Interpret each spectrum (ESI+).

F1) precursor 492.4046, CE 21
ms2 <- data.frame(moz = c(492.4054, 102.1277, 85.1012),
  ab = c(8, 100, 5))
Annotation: Tentatively CCCCCCNC(=O)CCC(C)C1CCC2C3C(O)CC4CC(O)CCC4(C)C3CC(O)C12C (C30H53NO4, [M+H]+). Eluted at 365 s.
Ranked candidates for C30H53NO4 [M+H]+: CCCCCCNC(=O)CCC(C)C1CCC2C3C(O)CC4CC(O)CCC4(C)C3CC(O)C12C (51%); CCCCCCNC(=O)CCC(C)C1CCC2C3C(O)C(O)C4CC(O)CCC4(C)C3CCC12C (in silico) (4%); other (45%)
Peak assignments: 85.1012 = C6H13+; 102.1277 = C6H16N+; 492.4054 = C30H54NO4+ (precursor)

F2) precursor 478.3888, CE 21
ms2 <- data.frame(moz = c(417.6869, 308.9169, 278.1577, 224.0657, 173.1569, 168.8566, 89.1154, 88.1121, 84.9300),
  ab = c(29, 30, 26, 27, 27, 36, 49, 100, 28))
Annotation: Best ion formula, uncertain: C29H52NO4+. Some main peaks are unassigned, so the spectrum may be mixed. Eluted at 368 s.

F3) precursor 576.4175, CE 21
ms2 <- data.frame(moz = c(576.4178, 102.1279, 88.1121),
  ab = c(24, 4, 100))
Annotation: Candidate ion formulas, none certain: C34H59NO4P+ 0.40. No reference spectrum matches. Eluted at 370 s.

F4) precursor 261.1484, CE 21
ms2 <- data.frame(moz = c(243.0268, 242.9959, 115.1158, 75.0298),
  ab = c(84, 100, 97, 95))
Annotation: Best ion formula, uncertain: C16H21O3+. This scan alone may not settle the call. Eluted at 373 s.

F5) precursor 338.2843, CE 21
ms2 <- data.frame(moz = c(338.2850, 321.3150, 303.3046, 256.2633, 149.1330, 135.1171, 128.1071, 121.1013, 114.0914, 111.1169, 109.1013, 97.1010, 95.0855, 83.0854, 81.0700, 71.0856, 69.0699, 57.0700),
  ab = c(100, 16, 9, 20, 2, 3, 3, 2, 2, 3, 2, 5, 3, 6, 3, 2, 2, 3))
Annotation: No confident formula. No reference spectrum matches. The spectrum may be mixed. Eluted at 372 s.

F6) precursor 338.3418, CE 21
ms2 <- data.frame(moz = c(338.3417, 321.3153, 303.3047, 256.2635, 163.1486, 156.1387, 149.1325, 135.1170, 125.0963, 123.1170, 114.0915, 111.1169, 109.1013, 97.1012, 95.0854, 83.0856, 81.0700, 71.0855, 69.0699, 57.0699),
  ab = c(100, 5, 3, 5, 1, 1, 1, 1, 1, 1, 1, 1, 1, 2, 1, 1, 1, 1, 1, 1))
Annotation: C22H44NO+; most likely C22H43NO as [M+H]+. No structure assigned. Eluted at 371 s.
Peak assignments: 57.0699 = C4H9+; 69.0699 = C5H9+; 71.0855 = C5H11+; 81.0700 = C6H9+; 83.0856 = C6H11+; 95.0854 = C7H11+; 97.1012 = C7H13+; 109.1013 = C8H13+; 111.1169 = C8H15+; 114.0915 = C6H12NO+; 123.1170 = C9H15+; 125.0963 = C8H13O+; 135.1170 = C10H15+; 149.1325 = C11H17+; 156.1387 = C9H18NO+; 163.1486 = C12H19+; 256.2635 = C16H34NO+ loss of C6H10; 303.3047 = C22H39+ loss of H2O + NH3; 321.3153 = C22H41O+ loss of NH3; 338.3417 = C22H44NO+ (precursor)

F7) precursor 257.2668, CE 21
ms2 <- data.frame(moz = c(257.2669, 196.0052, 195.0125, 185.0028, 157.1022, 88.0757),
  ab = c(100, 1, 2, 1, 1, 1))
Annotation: Best ion formula, uncertain: C16H34NO+. What was isolated is the M+1 isotope of that ion. Eluted at 371 s.

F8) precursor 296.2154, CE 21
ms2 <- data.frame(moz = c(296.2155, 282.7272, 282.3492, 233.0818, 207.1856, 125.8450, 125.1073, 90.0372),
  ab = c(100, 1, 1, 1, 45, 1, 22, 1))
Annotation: Candidate ion formulas, none certain: C16H30N3S+ 0.80. The first would be C16H29N3S as [M+H]+. Under C16H30N3S+: fragment formulas: 207.1856 C13H23N2+, 125.1073 C7H13N2+. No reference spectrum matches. Eluted at 373 s.

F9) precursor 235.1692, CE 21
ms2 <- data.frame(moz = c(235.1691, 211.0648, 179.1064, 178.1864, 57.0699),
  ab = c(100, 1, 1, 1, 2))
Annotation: Tentatively 3,5-Ditert-butyl-4-hydroxybenzaldehyde, CC(C)(C)c1cc(C=O)cc(C(C)(C)C)c1O or a related isomer (C15H22O2, [M+H]+). Eluted at 371 s.
Ranked candidates for C15H22O2 [M+H]+: 3,5-Ditert-butyl-4-hydroxybenzaldehyde, CC(C)(C)c1cc(C=O)cc(C(C)(C)C)c1O (41%); 3,5-Di-tert-butylsalicylaldehyde, CC(C)(C)c1cc(C=O)c(O)c(C(C)(C)C)c1 (9%); other (50%)
Peak assignments: 57.0699 = C4H9+; 179.1064 = C11H15O2+ loss of C4H8; 235.1691 = C15H23O2+ (precursor)

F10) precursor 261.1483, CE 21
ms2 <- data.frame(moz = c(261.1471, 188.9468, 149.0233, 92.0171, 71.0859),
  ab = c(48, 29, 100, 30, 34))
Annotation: C16H21O3+; most likely C16H20O3 as [M+H]+. No structure assigned. Class: Benzene and substituted derivatives. Eluted at 364 s.
Ranked candidates for C16H22O4 [M+H-H2O]+: MEHP, CCCCC(CC)COC(=O)c1ccccc1C(=O)O (11%); other (89%)
Peak assignments: 71.0859 = C5H11+; 149.0233 = C8H5O3+; 261.1471 = C16H21O3+ (precursor)

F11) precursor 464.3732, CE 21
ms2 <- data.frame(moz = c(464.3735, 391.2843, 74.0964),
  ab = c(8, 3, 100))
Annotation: Best ion formula, uncertain: C28H50NO4+. Eluted at 366 s.
Peak assignments: 74.0964 = C4H12N+; 464.3735 = C28H50NO4+ (precursor)

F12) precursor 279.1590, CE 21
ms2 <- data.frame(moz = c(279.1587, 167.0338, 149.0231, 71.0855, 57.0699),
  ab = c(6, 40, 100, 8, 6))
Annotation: Tentatively MEHP, CCCCC(CC)COC(=O)c1ccccc1C(=O)O (C16H22O4, [M+H]+). Class: Benzene and substituted derivatives. Eluted at 370 s.
Ranked candidates for C16H22O4 [M+H]+: MEHP, CCCCC(CC)COC(=O)c1ccccc1C(=O)O (67%); Octyl hydrogen phthalate, CCCCCCCCOC(=O)c1ccccc1C(=O)O (4%); other (29%)
Peak assignments: 57.0699 = C4H9+; 71.0855 = C5H11+; 149.0231 = C8H5O3+; 167.0338 = C8H7O4+; 279.1587 = C16H23O4+ (precursor)

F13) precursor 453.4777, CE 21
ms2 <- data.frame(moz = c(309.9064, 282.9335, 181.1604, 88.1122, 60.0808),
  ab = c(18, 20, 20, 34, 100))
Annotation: Best ion formula, uncertain: C29H61N2O+. Class: Fatty Acyls. Eluted at 368 s.
Peak assignments: 60.0808 = C3H10N+; 88.1122 = C5H14N+

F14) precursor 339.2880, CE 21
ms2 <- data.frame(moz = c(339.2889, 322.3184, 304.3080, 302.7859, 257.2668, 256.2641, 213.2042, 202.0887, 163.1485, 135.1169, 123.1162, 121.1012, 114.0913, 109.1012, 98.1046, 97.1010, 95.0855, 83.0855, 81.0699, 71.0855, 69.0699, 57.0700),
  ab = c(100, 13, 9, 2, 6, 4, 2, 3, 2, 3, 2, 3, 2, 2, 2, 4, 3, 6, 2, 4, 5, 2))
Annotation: The ion is C21H39O3+. The spectrum may be mixed. Eluted at 369 s.

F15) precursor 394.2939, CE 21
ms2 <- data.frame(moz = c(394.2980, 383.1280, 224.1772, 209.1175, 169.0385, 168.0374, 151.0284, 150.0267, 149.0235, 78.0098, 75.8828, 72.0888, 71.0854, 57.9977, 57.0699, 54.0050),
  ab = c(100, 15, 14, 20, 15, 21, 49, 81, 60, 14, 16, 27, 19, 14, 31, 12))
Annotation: No confident formula. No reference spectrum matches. Eluted at 365 s.

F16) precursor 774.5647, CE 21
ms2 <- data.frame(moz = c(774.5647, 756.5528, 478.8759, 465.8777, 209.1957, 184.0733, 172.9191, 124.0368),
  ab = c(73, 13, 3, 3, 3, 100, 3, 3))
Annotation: Likely the lipid PC 34:2;O (C42H80NO9P, [M+H]+). Eluted at 364 s.
Peak assignments: 184.0733 = C5H15NO4P+; 756.5528 = C42H79NO8P+ loss of H2O; 774.5647 = C42H81NO9P+ (precursor)

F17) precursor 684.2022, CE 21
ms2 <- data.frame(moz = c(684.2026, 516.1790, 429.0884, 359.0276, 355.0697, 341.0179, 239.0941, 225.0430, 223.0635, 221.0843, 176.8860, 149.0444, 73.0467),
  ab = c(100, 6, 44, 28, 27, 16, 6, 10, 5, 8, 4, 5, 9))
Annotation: Reads as siloxane background ion. Eluted at 368 s.

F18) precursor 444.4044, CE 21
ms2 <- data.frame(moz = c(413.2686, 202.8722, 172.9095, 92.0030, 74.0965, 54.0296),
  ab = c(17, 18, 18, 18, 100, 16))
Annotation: Candidate ion formulas, none certain: C26H54NO4+ 0.10. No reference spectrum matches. Eluted at 365 s.

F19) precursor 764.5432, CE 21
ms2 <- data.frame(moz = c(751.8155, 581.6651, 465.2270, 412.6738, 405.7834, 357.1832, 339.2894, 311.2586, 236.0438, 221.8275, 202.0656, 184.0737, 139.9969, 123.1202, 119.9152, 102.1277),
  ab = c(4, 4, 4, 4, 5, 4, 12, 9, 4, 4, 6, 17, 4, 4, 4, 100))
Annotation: Likely the lipid PS 34:0 (C40H78NO10P, [M+H]+). Eluted at 369 s.
Peak assignments: 102.1277 = C6H16N+; 184.0737 = C5H15NO4P+; 202.0656 = C15H8N+; 311.2586 = C19H35O3+; 339.2894 = C21H39O3+

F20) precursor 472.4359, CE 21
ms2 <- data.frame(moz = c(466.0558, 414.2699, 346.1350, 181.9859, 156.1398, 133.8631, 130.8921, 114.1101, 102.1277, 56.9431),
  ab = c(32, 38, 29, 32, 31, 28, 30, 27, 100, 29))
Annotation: Best ion formula, uncertain: C28H58NO4+. Some main peaks are unassigned, so the spectrum may be mixed. Eluted at 373 s.

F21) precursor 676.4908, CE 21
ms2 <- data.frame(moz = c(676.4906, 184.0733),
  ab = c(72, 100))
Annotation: C36H71NO8P+; most likely C36H70NO8P as [M+H]+. No structure assigned. Class: Glycerophospholipids. Eluted at 372 s.
Peak assignments: 184.0733 = C5H15NO4P+; 676.4906 = C36H71NO8P+ (precursor)

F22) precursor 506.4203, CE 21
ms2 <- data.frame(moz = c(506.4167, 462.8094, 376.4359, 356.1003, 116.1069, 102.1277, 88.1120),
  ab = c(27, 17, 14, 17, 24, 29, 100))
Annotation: Candidate ion formulas, none certain: C31H56NO4+ 0.52. Under C31H56NO4+: main product ions: 116.1069 C6H14NO+, 102.1277 C6H16N+, 88.1120 C5H14N+. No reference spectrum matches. The spectrum may be mixed. Eluted at 373 s.

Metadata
Species: Homo sapiens; human cytomegalovirus
MS platform: Thermo Orbitrap Exploris 240
Treatment: HCMV infection with vehicle (water)
Method: positive mode, reversed phase C18
Material: cultured primary fibroblast cells
Strain: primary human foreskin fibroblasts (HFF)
Time: 72 hours post infection
This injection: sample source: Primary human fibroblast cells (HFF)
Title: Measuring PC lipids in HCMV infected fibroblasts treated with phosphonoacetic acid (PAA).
